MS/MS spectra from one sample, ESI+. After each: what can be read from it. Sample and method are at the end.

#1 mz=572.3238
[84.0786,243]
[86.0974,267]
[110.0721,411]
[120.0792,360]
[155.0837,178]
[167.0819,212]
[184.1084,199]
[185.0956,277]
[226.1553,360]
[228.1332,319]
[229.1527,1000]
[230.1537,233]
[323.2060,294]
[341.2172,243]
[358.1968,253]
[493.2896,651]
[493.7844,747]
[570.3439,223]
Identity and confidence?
Not annotated. It comes off at 158 s.

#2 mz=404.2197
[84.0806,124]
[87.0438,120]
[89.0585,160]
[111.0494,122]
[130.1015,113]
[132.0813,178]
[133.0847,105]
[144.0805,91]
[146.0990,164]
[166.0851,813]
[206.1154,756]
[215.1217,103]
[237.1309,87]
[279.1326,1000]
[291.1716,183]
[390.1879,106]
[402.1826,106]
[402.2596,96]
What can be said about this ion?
Fragments with one fitting formula: 144.0805 C10H10N+, 132.0813 C9H10N+, 89.0585 C4H9O2+, 87.0438 C4H7O2+, 84.0806 C5H10N+. Possible markers: 89.0585 (polyethylene glycol unit). It comes off at 160 s.

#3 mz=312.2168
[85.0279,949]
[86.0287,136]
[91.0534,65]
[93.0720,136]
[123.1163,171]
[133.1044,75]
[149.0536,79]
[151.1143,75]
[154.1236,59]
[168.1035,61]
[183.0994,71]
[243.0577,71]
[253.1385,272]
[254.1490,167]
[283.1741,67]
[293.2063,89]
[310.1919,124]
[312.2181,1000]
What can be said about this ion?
Tentative composition C17H30NO4+. Likely class: Fatty Acyls. Confidence 0.84. It comes off at 171 s.
Annotated peaks: 85.0279 = C4H5O2+; 91.0534 = C7H7+; 123.1163 = C9H15+; 254.1490 = C14H22O4+•; 312.2181 = precursor

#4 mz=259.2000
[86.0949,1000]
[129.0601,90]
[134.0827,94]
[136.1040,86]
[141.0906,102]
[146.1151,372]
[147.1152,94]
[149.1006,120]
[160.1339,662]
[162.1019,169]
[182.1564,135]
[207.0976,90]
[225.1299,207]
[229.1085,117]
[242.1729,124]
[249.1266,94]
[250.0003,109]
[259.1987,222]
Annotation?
Tentative composition C13H27N2O3+. It comes off at 159 s.

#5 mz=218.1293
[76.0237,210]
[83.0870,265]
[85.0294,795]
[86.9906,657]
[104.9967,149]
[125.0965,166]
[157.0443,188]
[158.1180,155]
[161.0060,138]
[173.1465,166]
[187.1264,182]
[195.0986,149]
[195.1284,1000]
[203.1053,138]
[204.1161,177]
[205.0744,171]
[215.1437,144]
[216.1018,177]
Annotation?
Fragments with one fitting formula: 125.0965 C8H13O+. It comes off at 162 s.

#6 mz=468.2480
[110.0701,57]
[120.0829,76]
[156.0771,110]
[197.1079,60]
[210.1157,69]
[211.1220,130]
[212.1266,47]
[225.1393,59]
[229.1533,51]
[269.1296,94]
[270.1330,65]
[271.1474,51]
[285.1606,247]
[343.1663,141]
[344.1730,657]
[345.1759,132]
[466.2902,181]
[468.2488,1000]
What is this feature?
Tentative composition C26H34N3O5+. May be an in-source fragment. Confidence 0.89. It comes off at 165 s.
Annotated peaks: 110.0701 = C5H8N3+; 156.0771 = C6H10N3O2+; 197.1079 = C13H13N2+; 210.1157 = C14H14N2+•; 211.1220 = C14H15N2+; 225.1393 = C15H17N2+; 229.1533 = C11H21N2O3+; 269.1296 = C16H17N2O2+; 270.1330 = C13H20NO5+; 271.1474 = C21H19+; 468.2488 = precursor

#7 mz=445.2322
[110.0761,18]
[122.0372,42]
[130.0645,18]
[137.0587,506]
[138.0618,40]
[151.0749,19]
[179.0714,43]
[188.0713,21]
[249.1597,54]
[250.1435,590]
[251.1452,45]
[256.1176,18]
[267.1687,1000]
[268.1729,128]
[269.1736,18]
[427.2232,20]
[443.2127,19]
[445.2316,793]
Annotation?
[M+H]+ of C24H32N2O6; best candidate, uncertain: JBIR-94, COc1cc(CCC(=O)NCCCCNC(=O)CCc2ccc(O)c(OC)c2)ccc1O. Confidence 0.65. It comes off at 164 s.
Ranked candidates for C24H32N2O6 [M+H]+: 65% JBIR-94, COc1cc(CCC(=O)NCCCCNC(=O)CCc2ccc(O)c(OC)c2)ccc1O; 35% other
Annotated peaks: 137.0587 = C8H9O2+; 249.1597 = C14H21N2O2+; 250.1435 = C14H20NO3+; 267.1687 = C14H23N2O3+; 445.2316 = precursor

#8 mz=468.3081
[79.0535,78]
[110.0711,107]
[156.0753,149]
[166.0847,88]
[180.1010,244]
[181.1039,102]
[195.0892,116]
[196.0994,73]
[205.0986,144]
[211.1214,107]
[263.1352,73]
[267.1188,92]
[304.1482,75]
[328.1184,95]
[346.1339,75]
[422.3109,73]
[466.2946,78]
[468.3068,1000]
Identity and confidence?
Tentative composition C24H42N3O6+. A better scan would help confirm this. Confidence 0.78. It comes off at 170 s.
Annotated peaks: 79.0535 = C6H7+; 110.0711 = C5H8N3+; 156.0753 = C6H10N3O2+; 166.0847 = C9H12NO2+; 180.1010 = C10H14NO2+; 195.0892 = C10H13NO3+•; 196.0994 = C13H12N2+•; 211.1214 = C14H15N2+; 267.1188 = C12H17N3O4+•; 304.1482 = C12H22N3O6+; 468.3068 = precursor

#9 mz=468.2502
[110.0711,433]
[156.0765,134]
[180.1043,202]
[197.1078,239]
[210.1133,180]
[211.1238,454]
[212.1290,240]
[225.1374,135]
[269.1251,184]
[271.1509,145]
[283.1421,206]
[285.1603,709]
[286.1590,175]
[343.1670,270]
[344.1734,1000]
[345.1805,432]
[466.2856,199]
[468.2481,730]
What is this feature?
Unassigned. It comes off at 166 s.

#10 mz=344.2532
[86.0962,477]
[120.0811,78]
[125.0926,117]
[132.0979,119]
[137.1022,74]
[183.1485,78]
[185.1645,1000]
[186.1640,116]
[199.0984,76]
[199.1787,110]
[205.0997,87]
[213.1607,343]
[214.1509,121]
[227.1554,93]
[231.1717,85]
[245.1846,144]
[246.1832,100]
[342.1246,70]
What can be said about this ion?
Tentative composition C17H34N3O4+. Confidence 0.54. It comes off at 154 s.
Ranked candidates for C17H33N3O4 [M+H]+: 16% Val-Ile-Ile, CCC(C)C(NC(=O)C(NC(=O)C(N)C(C)C)C(C)CC)C(=O)O; 3% Val-Ile-Leu, CCC(C)C(NC(=O)C(N)C(C)C)C(=O)NC(CC(C)C)C(=O)O; 3% Leu-Val-Ile, CCC(C)C(NC(=O)C(NC(=O)C(N)CC(C)C)C(C)C)C(=O)O; 3% Ile-Val-Ile, CCC(C)C(N)C(=O)NC(C(=O)NC(C(=O)O)C(C)CC)C(C)C; 3% Ile-Val-Leu, CCC(C)C(N)C(=O)NC(C(=O)NC(CC(C)C)C(=O)O)C(C)C; 72% other
Annotated peaks: 86.0962 = C5H12N+; 120.0811 = C8H10N+; 183.1485 = C10H19N2O+; 185.1645 = C10H21N2O+; 199.1787 = C11H23N2O+; 245.1846 = C12H25N2O3+ (loss of C5H9NO); 246.1832 = C16H24NO+ (loss of CH10N2O3)

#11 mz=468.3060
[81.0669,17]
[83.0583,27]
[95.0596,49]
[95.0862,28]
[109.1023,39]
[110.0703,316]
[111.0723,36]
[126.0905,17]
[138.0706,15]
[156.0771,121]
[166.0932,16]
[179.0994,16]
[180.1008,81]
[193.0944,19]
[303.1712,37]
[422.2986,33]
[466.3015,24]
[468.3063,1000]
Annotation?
Tentative composition C24H42N3O6+. Confidence 0.79. It comes off at 169 s.
Ranked candidates for C24H41N3O6 [M+H]+: 12% CCCCCCCCC1OOC(CCCCCCCC(=O)NC(Cc2cnc[nH]2)C(=O)O)O1 (in silico); 88% other
Annotated peaks: 95.0596 = C5H7N2+; 95.0862 = C7H11+; 110.0703 = C5H8N3+; 126.0905 = C7H12NO+; 156.0771 = C6H10N3O2+; 180.1008 = C10H14NO2+; 422.2986 = C23H40N3O4+ (loss of CH2O2)

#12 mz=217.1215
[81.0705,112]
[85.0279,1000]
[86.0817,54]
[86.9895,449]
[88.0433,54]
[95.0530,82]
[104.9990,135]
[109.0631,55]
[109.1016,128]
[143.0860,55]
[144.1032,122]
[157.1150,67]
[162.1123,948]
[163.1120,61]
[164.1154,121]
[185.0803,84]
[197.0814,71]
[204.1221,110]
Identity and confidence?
Tentative composition C14H17O2+. May be an in-source fragment. Much of the strong signal is not assigned to this ion. It comes off at 155 s.

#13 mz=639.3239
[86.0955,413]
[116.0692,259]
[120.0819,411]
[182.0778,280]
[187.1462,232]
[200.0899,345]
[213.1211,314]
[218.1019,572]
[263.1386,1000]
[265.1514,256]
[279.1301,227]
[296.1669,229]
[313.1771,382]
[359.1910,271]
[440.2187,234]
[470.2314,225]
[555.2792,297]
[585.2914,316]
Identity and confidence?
Precursor loses 3 H2O to 585.2914. Fragments with one fitting formula: 116.0692 C5H10NO2+, 86.0955 C5H12N+. Possible markers: 86.0955 (leucine or isoleucine immonium). Formula candidates: C33H48N2NaO9+, score 0.09. It comes off at 155 s.

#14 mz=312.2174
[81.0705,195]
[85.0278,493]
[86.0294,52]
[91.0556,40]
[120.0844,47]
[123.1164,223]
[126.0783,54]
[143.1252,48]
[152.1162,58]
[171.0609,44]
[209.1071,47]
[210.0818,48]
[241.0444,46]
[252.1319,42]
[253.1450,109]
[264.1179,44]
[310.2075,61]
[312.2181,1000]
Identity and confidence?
Tentative composition C17H30NO4+. Confidence 0.79. It comes off at 170 s.
Annotated peaks: 81.0705 = C6H9+; 85.0278 = C4H5O2+; 123.1164 = C9H15+; 312.2181 = precursor

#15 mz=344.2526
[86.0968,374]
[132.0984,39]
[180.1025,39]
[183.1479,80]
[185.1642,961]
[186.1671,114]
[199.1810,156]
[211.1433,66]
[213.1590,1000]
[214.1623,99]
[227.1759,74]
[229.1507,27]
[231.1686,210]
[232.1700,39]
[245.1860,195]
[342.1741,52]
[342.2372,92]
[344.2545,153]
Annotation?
Tentatively Ile-Val-Leu, CCC(C)C(N)C(=O)NC(C(=O)NC(CC(C)C)C(=O)O)C(C)C or a related isomer (C17H33N3O4, [M+H]+). Confidence 0.51. It comes off at 153 s.
Annotated peaks: 86.0968 = C5H12N+; 183.1479 = C10H19N2O+; 185.1642 = C10H21N2O+; 199.1810 = C11H23N2O+; 211.1433 = C11H19N2O2+; 213.1590 = C11H21N2O2+; 227.1759 = C12H23N2O2+; 231.1686 = C11H23N2O3+; 245.1860 = C12H25N2O3+ (loss of C5H9NO); 344.2545 = precursor

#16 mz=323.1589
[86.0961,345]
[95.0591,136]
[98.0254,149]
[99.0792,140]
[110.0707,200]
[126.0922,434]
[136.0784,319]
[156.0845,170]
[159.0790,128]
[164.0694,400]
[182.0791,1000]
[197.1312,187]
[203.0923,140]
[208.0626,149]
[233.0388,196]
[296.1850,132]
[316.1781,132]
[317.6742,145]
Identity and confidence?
Tentative composition C16H23N2O5+. A better scan would help confirm this. It comes off at 153 s.

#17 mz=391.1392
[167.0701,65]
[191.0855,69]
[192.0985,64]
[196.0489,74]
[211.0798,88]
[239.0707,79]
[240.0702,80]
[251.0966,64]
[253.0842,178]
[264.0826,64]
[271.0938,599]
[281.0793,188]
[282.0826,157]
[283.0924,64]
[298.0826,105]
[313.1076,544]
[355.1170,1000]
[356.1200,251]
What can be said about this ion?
Likely formula C20H22O8 ([M+H]+, ion C20H23O8+). Confidence 0.82. It comes off at 167 s.
Ranked candidates for C20H22O8 [M+H]+: 30% COc1cc(CCC(=O)O)cc(-c2cc(CCC(=O)O)cc(OC)c2O)c1O; 4% COc1ccc(-c2c(CCC(=O)O)cc(OC)c(OC)c2OC)c(C(=O)O)c1; 66% other
Annotated peaks: 167.0701 = C9H11O3+; 191.0855 = C15H11+; 211.0798 = C7H15O7+; 239.0707 = C15H11O3+; 253.0842 = C16H13O3+; 271.0938 = C16H15O4+; 281.0793 = C17H13O4+; 298.0826 = C17H14O5+•; 313.1076 = C18H17O5+ (loss of C2H6O3); 355.1170 = C20H19O6+ (loss of 2 H2O)

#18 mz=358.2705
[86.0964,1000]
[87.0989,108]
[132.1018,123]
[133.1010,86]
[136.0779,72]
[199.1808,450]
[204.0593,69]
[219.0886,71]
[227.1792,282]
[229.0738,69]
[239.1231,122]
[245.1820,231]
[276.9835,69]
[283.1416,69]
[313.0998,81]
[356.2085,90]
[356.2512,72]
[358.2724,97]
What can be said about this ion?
Tentative composition C18H36N3O4+. Confidence 0.53. It comes off at 158 s.
Ranked candidates for C18H35N3O4 [M+H]+: 23% Leu-leu-leu, CC(C)CC(N)C(=O)NC(CC(C)C)C(=O)NC(CC(C)C)C(=O)O; 6% Leu-Ile-Ile, CCC(C)C(NC(=O)C(NC(=O)C(N)CC(C)C)C(C)CC)C(=O)O; 5% Ile-Ile-Ile, CCC(C)C(N)C(=O)NC(C(=O)NC(C(=O)O)C(C)CC)C(C)CC; 66% other
Annotated peaks: 86.0964 = C5H12N+; 132.1018 = C6H14NO2+; 133.1010 = C10H13+; 199.1808 = C11H23N2O+; 227.1792 = C17H23+; 358.2724 = precursor

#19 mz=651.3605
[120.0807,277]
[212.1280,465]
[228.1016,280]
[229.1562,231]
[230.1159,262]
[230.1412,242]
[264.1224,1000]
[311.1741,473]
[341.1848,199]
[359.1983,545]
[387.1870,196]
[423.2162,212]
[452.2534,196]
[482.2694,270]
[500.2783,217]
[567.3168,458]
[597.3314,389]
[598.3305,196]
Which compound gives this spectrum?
Precursor loses 3 H2O to 597.3314. Fragments with one fitting formula: 120.0807 C8H10N+. Possible markers: 120.0807 (phenylalanine immonium). Formula candidates: C37H51N2O8+, score 0.09. It comes off at 163 s.

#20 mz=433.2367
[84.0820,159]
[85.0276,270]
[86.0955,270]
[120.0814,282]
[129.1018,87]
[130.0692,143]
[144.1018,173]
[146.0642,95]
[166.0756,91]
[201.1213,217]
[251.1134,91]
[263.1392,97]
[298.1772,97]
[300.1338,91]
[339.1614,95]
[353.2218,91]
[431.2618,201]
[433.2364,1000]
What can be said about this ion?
Fragments with one fitting formula: 120.0814 C8H10N+, 86.0955 C5H12N+. Possible markers: 120.0814 (phenylalanine immonium), 86.0955 (leucine or isoleucine immonium). It comes off at 155 s.

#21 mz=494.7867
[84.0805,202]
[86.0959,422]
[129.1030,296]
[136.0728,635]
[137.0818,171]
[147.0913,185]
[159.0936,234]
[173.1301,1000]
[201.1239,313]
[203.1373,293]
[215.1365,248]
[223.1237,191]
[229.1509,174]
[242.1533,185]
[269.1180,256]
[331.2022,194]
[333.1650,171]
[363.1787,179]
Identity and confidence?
Fragments with one fitting formula: 129.1030 C6H13N2O+, 86.0959 C5H12N+, 84.0805 C5H10N+. Possible markers: 86.0959 (leucine or isoleucine immonium), 84.0805 (lysine or pipecolate immonium). It comes off at 152 s.

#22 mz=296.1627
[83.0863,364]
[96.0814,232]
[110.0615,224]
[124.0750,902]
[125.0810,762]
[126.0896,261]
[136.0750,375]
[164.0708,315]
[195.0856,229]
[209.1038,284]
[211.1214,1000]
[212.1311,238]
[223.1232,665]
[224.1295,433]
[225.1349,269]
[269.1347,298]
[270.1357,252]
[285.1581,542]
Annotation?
Fragments with one fitting formula: 96.0814 C6H10N+, 83.0863 C6H11+. It comes off at 170 s.

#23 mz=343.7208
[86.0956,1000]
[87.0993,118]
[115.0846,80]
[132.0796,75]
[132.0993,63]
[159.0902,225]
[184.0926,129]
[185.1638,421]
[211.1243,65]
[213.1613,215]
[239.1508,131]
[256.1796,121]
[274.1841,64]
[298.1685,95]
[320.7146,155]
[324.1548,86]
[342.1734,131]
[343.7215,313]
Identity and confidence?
Fragments with one fitting formula: 86.0956 C5H12N+. Possible markers: 86.0956 (leucine or isoleucine immonium). It comes off at 158 s.

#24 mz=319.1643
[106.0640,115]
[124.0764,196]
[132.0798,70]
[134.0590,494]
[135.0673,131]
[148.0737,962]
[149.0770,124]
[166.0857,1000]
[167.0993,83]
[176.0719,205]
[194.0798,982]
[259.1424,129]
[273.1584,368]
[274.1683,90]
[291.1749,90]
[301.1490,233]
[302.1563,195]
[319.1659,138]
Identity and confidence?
Likely formula C17H22N2O4 ([M+H]+, ion C17H23N2O4+). Confidence 0.83. It comes off at 165 s.
Annotated peaks: 106.0640 = C7H8N+; 124.0764 = C7H10NO+; 132.0798 = C9H10N+; 134.0590 = C8H8NO+; 135.0673 = C8H9NO+•; 166.0857 = C9H12NO2+; 194.0798 = C10H12NO3+; 259.1424 = C15H19N2O2+ (loss of C2H4O2); 273.1584 = C16H21N2O2+ (loss of CH2O2); 319.1659 = precursor

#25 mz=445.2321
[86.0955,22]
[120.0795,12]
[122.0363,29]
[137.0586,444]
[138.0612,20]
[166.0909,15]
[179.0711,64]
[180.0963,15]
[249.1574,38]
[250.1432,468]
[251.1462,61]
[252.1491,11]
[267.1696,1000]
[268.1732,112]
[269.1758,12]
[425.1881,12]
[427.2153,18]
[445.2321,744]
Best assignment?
[M+H]+ of C24H32N2O6; best candidate, uncertain: JBIR-94, COc1cc(CCC(=O)NCCCCNC(=O)CCc2ccc(O)c(OC)c2)ccc1O. Confidence 0.66. It comes off at 163 s.
Ranked candidates for C24H32N2O6 [M+H]+: 66% JBIR-94, COc1cc(CCC(=O)NCCCCNC(=O)CCc2ccc(O)c(OC)c2)ccc1O; 34% other
Annotated peaks: 137.0586 = C8H9O2+; 250.1432 = C14H20NO3+; 267.1696 = C14H23N2O3+; 445.2321 = precursor

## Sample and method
Organism: Homo sapiens
Mass spectrometer: maXis
Extract: methanol-water (1:1)
Method: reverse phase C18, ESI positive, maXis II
Clinical group: liver cirrhosis
Material: feces
Project: twin study
Keywords: fecal, NAFLD, twins
